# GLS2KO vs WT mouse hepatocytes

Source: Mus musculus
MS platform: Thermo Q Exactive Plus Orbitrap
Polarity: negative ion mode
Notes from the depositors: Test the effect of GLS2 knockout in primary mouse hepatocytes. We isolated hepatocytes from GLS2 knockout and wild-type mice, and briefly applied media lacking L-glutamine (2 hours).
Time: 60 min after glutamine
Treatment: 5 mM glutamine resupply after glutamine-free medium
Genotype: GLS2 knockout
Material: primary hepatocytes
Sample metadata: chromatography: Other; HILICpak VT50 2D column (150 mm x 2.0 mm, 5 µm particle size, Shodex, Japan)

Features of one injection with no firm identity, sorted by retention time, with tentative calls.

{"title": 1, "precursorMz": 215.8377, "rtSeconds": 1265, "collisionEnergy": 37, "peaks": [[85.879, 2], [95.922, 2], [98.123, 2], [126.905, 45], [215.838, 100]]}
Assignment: Reads as inorganic or metal-containing ion. (p = 0.65)

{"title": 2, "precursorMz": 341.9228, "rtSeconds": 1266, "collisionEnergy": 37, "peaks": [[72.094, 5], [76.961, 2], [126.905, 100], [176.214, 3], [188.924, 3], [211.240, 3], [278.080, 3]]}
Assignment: Reads as inorganic or metal-containing ion. (p = 0.65)

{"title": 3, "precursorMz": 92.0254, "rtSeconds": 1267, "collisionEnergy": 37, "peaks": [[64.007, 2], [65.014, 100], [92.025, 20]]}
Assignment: Likely formula C4H3N3 ([M-H]-, ion C4H2N3-). Class: Organonitrogen compounds. (p = 0.99).
Ranked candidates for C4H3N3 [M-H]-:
  2-(aminomethylidene)propanedinitrile, N#CC(C#N)=CN 0.29
  2-aminobut-2-enedinitrile, N#CC=C(N)C#N 0.05
  1H-pyrazole-4-carbonitrile, N#Cc1cn[nH]c1 0.04
  not listed 0.62
Peaks:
  92.025 = precursor
  65.014 = C3HN2- (loss of HCN)

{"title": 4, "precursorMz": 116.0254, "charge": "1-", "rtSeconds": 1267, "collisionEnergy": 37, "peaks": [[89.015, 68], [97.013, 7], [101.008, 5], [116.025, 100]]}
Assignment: Likely formula C6H3N3 ([M-H]-, ion C6H2N3-). (p = 0.90)

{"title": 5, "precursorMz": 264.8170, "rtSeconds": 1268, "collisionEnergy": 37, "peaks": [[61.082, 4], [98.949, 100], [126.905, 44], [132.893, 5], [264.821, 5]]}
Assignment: Reads as inorganic or metal-containing ion. (p = 0.65)

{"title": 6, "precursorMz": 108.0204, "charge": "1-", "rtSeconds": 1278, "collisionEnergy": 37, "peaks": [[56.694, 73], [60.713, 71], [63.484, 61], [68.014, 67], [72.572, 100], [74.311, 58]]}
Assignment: Ion formula C4H2N3O-; adduct and structure open. A better scan would help confirm this. Some main peaks are unassigned, so the spectrum may be mixed.

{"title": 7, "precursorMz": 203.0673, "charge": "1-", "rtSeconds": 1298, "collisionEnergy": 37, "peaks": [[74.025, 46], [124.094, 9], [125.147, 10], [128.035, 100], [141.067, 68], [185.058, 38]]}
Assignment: Tentative composition C7H11N2O5-. This spectrum alone may not be enough to confirm it. (p = 0.77).
Peaks:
  185.058 = C7H9N2O4- (loss of H2O)
  141.067 = C6H9N2O2- (loss of CH2O3)
  128.035 = C5H6NO3- (loss of C2H5NO2)
  74.025 = C2H4NO2-

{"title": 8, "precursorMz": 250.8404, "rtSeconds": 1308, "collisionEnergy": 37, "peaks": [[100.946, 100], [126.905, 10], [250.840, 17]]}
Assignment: Reads as inorganic or metal-containing ion. (p = 0.65)

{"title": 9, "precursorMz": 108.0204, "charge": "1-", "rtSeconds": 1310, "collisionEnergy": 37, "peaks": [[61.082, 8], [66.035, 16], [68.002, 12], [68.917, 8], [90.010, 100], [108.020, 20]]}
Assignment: Likely formula C4H3N3O ([M-H]-, ion C4H2N3O-). (p = 0.79).
Peaks:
  108.020 = precursor
  90.010 = C4N3- (loss of H2O)
  68.002 = C2N2O-•

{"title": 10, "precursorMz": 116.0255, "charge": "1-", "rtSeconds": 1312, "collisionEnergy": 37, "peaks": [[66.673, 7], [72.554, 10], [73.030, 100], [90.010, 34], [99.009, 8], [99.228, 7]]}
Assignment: Ion formula C6H2N3-; adduct and structure open. A better scan would help confirm this. Some main peaks are unassigned, so the spectrum may be mixed. The spectrum may be mixed.

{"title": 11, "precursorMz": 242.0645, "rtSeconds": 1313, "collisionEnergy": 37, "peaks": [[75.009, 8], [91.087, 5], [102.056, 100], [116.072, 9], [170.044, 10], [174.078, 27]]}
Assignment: Not annotated.

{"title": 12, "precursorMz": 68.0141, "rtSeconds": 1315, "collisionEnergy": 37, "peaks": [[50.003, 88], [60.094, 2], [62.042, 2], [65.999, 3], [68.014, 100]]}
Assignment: Likely formula C3H3NO ([M-H]-, ion C3H2NO-). (p = 0.88).
Peaks:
  68.014 = precursor
  50.003 = C3N- (loss of H2O)

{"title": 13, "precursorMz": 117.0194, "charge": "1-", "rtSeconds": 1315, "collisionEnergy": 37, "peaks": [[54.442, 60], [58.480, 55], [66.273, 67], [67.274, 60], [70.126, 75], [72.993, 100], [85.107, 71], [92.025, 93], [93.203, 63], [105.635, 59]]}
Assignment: Ion formula C4H5O4-; adduct and structure open. Some main peaks are unassigned, so the spectrum may be mixed. The spectrum may be mixed.

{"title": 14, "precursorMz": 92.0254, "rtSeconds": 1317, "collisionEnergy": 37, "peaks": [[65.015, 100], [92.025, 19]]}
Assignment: Likely formula C4H3N3 ([M-H]-, ion C4H2N3-). Class: Organonitrogen compounds. (p = 0.99).
Ranked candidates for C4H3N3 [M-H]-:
  2-(aminomethylidene)propanedinitrile, N#CC(C#N)=CN 0.29
  2-aminobut-2-enedinitrile, N#CC=C(N)C#N 0.05
  1H-pyrazole-4-carbonitrile, N#Cc1cn[nH]c1 0.04
  not listed 0.62
Peaks:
  92.025 = precursor
  65.015 = C3HN2- (loss of HCN)

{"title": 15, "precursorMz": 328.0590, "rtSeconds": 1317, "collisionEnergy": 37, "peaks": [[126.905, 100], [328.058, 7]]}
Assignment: Reads as inorganic or metal-containing ion. (p = 0.80) The spectrum may be mixed.

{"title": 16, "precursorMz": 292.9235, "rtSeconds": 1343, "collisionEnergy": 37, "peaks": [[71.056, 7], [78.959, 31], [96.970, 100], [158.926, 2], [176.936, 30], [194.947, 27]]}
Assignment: Reads as inorganic or metal-containing ion. (p = 0.80)

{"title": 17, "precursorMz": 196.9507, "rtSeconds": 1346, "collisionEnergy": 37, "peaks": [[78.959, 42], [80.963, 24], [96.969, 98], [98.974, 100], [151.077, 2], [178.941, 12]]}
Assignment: Reads as inorganic or metal-containing ion. (p = 0.80)

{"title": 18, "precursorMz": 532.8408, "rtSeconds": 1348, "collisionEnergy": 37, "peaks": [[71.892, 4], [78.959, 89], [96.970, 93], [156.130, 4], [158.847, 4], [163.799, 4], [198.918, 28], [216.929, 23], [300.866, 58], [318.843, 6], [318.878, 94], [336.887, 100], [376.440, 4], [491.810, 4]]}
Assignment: Reads as inorganic or metal-containing ion. (p = 0.80)

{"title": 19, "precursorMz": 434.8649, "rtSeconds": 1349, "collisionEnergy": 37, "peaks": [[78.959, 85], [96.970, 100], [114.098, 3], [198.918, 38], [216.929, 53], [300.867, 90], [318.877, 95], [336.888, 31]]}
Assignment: Reads as inorganic or metal-containing ion. (p = 0.80)

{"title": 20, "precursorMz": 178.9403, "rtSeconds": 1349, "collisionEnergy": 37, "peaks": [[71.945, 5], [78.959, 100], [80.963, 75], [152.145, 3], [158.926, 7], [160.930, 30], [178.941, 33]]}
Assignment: Reads as inorganic or metal-containing ion. (p = 0.80)

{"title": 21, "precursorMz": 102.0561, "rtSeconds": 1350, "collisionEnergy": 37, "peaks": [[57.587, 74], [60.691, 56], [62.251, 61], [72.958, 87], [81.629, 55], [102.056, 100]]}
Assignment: Ion formula C4H8NO2-; adduct and structure open. Possibly formed in the source. Some main peaks are unassigned, so the spectrum may be mixed.

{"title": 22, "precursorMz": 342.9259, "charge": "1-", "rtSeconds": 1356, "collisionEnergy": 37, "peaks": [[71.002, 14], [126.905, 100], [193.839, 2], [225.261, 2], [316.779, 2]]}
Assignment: Reads as inorganic or metal-containing ion. (p = 0.65)

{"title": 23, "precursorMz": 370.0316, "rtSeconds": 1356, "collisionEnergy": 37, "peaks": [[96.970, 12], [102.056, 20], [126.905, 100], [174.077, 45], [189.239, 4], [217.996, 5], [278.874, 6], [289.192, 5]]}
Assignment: Unassigned.

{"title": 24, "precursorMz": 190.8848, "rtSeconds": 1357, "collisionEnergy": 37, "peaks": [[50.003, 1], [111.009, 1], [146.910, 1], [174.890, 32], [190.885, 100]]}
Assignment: Reads as inorganic or metal-containing ion. (p = 0.65)

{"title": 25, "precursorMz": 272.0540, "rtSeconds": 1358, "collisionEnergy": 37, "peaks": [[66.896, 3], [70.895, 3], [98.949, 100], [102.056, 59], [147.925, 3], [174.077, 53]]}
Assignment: Neutral losses: H3PO4 to 174.077. The spectrum may be mixed.

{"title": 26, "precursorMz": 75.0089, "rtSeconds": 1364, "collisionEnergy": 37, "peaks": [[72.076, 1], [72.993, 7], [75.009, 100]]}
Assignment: Likely formula C2H4O3 ([M-H]-, ion C2H3O3-).

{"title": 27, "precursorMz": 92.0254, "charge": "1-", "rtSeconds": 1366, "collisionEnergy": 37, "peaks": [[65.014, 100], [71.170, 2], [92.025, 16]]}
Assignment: Likely formula C4H3N3 ([M-H]-, ion C4H2N3-). Class: Organonitrogen compounds. (p = 0.99).
Ranked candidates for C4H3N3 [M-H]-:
  2-(aminomethylidene)propanedinitrile, N#CC(C#N)=CN 0.29
  2-aminobut-2-enedinitrile, N#CC=C(N)C#N 0.05
  1H-pyrazole-4-carbonitrile, N#Cc1cn[nH]c1 0.04
  not listed 0.62
Peaks:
  92.025 = precursor
  65.014 = C3HN2- (loss of HCN)

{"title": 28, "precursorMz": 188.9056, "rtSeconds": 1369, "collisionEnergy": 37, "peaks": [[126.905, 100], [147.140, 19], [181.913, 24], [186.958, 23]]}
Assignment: Reads as inorganic or metal-containing ion. (p = 0.65)

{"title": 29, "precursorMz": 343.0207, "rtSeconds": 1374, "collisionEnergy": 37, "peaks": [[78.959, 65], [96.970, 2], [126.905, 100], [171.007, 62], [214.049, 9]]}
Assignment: Reads as inorganic or metal-containing ion. (p = 0.80) The spectrum may be mixed.
